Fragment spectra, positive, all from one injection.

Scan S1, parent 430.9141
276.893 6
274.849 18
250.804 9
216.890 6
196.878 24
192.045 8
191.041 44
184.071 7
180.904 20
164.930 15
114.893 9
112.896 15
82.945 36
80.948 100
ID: Reads as inorganic or metal-containing ion. tR 38 s.

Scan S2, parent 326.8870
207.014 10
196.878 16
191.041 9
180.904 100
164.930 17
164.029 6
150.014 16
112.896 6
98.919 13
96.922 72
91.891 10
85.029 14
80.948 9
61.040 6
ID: Reads as inorganic or metal-containing ion. tR 38 s.

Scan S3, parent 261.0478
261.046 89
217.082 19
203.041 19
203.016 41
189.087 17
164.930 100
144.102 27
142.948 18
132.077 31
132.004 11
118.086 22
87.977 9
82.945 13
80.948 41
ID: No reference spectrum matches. Formula: undetermined. tR 40 s.

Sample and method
Source: Rattus norvegicus
Mass spectrometer: Q Exactive
Sample metadata: sex: female
Dataset: Nicotine Feeding Response Metabolomics
